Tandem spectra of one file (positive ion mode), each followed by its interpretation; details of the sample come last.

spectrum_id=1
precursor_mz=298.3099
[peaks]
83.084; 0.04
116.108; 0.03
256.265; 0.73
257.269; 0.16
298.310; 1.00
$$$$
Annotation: Likely formula C19H39NO ([M+H]+, ion C19H40NO+). A better scan would help confirm this. Retention time: 7.9 min.
Candidates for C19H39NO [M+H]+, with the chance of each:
- Palmitoylisopropylamide, CCCCCCCCCCCCCCCC(=O)NC(C)C: 14%
- Hexadecanoic acid propylamide, CCCCCCCCCCCCCCCC(=O)NCCC: 7%
- none of these: 79%
Fragment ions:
- m/z 298.310 precursor
- m/z 256.265 C16H34NO+ loss of C3H6
- m/z 116.108 C6H14NO+ loss of C13H26

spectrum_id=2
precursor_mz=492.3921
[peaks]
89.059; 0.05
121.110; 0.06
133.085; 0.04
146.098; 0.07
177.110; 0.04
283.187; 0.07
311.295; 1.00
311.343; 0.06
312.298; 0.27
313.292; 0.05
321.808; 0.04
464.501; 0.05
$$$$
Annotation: Ion formula probably C26H54NO7+. Another ion of the same compound would help confirm this. Retention time: 8.0 min.
Fragment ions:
- m/z 311.295 C20H39O2+ loss of C6H15NO5

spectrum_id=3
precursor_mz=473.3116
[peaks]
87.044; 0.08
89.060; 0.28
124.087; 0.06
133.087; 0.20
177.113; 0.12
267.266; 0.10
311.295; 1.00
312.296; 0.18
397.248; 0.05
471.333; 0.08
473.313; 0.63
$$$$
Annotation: Ion formula probably C25H45O8+. A better scan would help confirm this. Retention time: 7.9 min.
Fragment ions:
- m/z 473.313 precursor
- m/z 311.295 C20H39O2+ loss of C5H6O6
- m/z 89.060 C4H9O2+
- m/z 87.044 C4H7O2+

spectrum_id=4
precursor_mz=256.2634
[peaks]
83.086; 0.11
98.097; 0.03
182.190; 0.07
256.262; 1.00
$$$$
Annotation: Likely formula C16H33NO ([M+H]+, ion C16H34NO+). Retention time: 7.8 min.
Candidates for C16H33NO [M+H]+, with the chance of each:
- 2-butoxy-4-tert-butyl-N-ethylcyclohexan-1-amine, CCCCOC1CC(C(C)(C)C)CCC1NCC: 9%
- CCNC1CCC(C(C)(C)C)CC1OC(C)(C)C: 4%
- none of these: 87%
Fragment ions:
- m/z 256.262 precursor
- m/z 182.190 C12H24N+ loss of C4H10O
- m/z 83.086 C6H11+ loss of C10H23NO

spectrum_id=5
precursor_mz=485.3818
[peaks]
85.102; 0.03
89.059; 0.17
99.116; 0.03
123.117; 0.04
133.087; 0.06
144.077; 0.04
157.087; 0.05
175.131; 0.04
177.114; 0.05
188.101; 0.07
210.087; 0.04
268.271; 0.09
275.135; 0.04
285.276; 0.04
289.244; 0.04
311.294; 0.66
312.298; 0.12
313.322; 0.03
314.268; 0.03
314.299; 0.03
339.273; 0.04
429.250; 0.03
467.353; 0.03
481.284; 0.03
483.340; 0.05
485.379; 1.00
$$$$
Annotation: Ion formula probably C28H53O6+. A better scan would help confirm this. Retention time: 7.9 min.
Candidates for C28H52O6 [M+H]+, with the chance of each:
- C=C(C)C(=O)OCCOCCOCCOC(=O)CCCCCCCCCCCCCCCCC: 20%
- none of these: 80%
Fragment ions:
- m/z 485.379 precursor
- m/z 311.294 C20H39O2+ loss of C8H14O4
- m/z 123.117 C9H15+
- m/z 99.116 C7H15+
- m/z 85.102 C6H13+

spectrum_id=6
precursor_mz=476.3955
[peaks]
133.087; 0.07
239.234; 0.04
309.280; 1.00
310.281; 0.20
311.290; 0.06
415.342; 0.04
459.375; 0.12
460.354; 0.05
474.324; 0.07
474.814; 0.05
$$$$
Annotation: Ion formula probably C26H54NO6+. A better scan would help confirm this. Much of the strong signal is not assigned to this ion. Retention time: 7.7 min.

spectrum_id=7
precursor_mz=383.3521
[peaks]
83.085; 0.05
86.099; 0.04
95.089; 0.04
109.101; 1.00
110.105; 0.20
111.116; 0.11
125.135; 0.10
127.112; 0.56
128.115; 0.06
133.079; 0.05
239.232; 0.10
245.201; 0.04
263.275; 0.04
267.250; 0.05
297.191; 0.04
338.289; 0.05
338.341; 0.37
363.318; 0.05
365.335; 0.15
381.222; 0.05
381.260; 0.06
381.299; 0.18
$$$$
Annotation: Likely formula C24H46O3 ([M+H]+, ion C24H47O3+). A better scan would help confirm this. Retention time: 7.8 min.
Fragment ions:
- m/z 127.112 C8H15O+
- m/z 111.116 C8H15+
- m/z 109.101 C8H13+
- m/z 83.085 C6H11+

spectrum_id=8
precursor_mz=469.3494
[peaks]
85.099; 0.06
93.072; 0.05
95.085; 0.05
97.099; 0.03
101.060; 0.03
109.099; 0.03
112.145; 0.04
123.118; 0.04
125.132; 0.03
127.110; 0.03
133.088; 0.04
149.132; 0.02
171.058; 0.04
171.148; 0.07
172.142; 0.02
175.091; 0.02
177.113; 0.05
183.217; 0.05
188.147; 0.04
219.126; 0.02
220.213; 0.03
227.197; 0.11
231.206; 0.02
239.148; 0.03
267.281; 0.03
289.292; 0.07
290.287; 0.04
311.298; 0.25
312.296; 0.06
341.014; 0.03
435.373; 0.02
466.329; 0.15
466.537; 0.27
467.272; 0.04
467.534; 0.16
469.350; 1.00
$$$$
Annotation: Low-mass fragments fit 149.132 C11H17+, 125.132 C9H17+, 101.060 C5H9O2+, 95.085 C7H11+. Retention time: 7.9 min.

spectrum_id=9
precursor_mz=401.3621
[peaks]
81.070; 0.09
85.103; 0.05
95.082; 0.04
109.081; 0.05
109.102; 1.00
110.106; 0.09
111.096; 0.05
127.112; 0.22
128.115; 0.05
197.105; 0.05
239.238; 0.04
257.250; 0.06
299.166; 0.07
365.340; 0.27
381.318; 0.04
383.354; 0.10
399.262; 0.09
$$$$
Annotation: The ion is C24H49O4+. Another ion of the same compound would help confirm this. Retention time: 7.8 min.

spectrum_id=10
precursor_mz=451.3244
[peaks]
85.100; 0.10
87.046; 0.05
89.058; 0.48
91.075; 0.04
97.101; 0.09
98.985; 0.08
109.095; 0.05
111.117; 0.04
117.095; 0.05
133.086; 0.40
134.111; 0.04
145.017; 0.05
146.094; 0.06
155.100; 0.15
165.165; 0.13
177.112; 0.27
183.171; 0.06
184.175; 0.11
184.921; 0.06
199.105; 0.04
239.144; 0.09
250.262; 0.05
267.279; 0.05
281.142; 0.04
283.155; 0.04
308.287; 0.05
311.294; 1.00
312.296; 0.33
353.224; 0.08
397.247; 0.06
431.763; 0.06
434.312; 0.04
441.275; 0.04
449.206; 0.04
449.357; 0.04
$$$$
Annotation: Low-mass fragments fit 97.101 C7H13+, 89.058 C4H9O2+, 85.100 C6H13+. Possible markers: 89.058 (polyethylene glycol unit). Ranked ion formulas (unconfirmed): C23H47O8+ (score 0.08, explains 48%). Retention time: 7.9 min.

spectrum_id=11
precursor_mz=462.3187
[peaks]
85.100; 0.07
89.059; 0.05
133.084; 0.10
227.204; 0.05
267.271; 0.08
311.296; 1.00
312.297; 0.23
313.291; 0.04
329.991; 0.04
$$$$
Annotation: Ion formula probably C27H44NO5+. A better scan would help confirm this. Retention time: 7.9 min.

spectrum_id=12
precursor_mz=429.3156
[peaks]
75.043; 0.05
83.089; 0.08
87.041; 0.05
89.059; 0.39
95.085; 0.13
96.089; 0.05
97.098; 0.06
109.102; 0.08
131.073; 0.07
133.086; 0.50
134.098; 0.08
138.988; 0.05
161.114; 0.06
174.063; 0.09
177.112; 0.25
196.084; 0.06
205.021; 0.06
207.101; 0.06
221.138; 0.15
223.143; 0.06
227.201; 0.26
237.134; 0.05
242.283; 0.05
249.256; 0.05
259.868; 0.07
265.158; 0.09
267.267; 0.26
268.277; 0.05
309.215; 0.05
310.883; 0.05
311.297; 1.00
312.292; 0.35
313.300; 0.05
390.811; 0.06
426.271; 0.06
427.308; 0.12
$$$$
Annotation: Low-mass fragments fit 109.102 C8H13+, 95.085 C7H11+, 89.059 C4H9O2+. Possible markers: 89.059 (polyethylene glycol unit). Retention time: 8.0 min.

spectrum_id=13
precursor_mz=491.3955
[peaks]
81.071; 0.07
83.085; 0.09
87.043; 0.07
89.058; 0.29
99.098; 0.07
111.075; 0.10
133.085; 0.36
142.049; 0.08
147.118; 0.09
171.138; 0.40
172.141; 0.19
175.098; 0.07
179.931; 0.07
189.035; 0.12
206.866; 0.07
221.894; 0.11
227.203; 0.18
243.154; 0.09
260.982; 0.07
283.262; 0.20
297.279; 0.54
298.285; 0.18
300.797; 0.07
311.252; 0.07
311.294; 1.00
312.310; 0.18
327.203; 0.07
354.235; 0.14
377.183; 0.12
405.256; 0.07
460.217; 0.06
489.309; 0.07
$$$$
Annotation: Likely formula C27H54O7 ([M+H]+, ion C27H55O7+). A better scan would help confirm this. Retention time: 7.9 min.
Candidates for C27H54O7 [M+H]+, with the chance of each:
- CCCCCCCCCCCCCCCCC(=O)OCCOCCOCCOCCOCCO (in silico): 15%
- none of these: 85%
Fragment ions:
- m/z 311.294 C20H39O2+ loss of C7H16O5
- m/z 297.279 C19H37O2+ loss of C8H18O5
- m/z 283.262 C18H35O2+
- m/z 171.138 C10H19O2+
- m/z 87.043 C4H7O2+
- m/z 83.085 C6H11+

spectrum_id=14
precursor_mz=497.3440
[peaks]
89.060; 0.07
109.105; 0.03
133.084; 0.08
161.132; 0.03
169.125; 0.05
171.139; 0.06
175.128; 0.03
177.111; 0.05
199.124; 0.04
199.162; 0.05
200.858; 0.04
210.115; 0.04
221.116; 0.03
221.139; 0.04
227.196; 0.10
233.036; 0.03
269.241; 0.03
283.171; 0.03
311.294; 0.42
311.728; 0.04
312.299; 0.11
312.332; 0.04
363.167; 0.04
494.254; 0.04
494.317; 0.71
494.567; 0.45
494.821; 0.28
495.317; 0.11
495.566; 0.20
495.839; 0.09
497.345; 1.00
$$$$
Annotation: Ion formula probably C28H49O7+. A better scan would help confirm this. Much of the strong signal is not assigned to this ion. Retention time: 7.8 min.

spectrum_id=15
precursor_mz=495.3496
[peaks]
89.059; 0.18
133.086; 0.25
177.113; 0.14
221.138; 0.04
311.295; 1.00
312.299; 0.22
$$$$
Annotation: Ion formula probably C32H47O4+. A better scan would help confirm this. Retention time: 7.9 min.
Fragment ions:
- m/z 311.295 C20H39O2+ loss of C12H8O2

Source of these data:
Source: Homo sapiens
Acquired on: maXis
Study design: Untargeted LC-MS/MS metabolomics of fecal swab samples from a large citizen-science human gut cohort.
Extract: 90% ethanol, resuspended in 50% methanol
Material: feces
Title: AmericanGut3K dataset
